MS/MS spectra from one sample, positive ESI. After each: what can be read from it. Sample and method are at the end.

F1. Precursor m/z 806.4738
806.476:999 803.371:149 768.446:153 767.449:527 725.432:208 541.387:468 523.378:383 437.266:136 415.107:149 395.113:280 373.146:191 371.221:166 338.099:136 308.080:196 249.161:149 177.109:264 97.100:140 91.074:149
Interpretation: By mass alone: 97.100 C7H13+, 91.074 C4H11O2+. No formula scored well. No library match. RT = 4.5 min

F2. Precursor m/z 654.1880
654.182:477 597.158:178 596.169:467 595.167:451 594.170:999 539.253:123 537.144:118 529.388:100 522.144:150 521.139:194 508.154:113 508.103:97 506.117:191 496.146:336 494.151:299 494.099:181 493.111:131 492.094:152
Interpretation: Mass differences fit C2H4O2 to 594.170, C5H8O4 to 522.144. No formula scored well. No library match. RT = 10.2 min

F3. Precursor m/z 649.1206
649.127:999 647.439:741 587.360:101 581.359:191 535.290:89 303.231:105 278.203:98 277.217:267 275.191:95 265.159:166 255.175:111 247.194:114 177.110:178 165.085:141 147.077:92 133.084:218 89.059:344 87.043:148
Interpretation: By mass alone: 89.059 C4H9O2+, 87.043 C4H7O2+. No formula scored well. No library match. RT = 11.3 min

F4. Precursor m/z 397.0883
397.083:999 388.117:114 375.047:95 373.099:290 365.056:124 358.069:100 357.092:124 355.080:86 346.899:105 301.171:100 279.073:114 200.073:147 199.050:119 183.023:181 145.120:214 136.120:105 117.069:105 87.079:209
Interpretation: The ion is C19H18NaO8+. This ion alone may not settle the call. RT = 5.2 min

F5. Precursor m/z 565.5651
565.567:999[precursor] 563.852:120 562.865:81 562.410:133 555.341:108 499.276:74 333.980:68 327.329:115 311.309:176 310.312:913[C20H40NO+] 299.287:97 282.279:853[C18H36NO+] 281.292:115[C18H37N2+] 276.153:79 254.139:79 220.171:70[C14H22NO+] 184.891:95 133.070:115
Interpretation: [M+H]+ of C36H72N2O2; a weak lead is N-[2-(hexadecanoylamino)ethyl]octadecanamide, CCCCCCCCCCCCCCCCCC(=O)NCCNC(=O)CCCCCCCCCCCCCCC or something close to it. This scan alone may not settle the call. Estimated probability 0.69. RT = 11.6 min.
Ranked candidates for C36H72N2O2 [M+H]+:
  N-[2-(hexadecanoylamino)ethyl]octadecanamide, CCCCCCCCCCCCCCCCCC(=O)NCCNC(=O)CCCCCCCCCCCCCCC, p=0.69
  other, p=0.31

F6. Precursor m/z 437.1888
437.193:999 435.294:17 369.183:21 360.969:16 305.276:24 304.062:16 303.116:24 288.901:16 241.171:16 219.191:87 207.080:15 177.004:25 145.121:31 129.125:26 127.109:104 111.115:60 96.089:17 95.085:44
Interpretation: Best ion formula, uncertain: C24H30NaO6+. This scan alone may not settle the call. RT = 6.1 min

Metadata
Source: Citrus sinensis
Acquired on: maXis 4G
Sample metadata: material: leaf; extract: ethanol (100%)
Data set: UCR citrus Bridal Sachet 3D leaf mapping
Tags: citrus, orange, HLB, greening, leaf
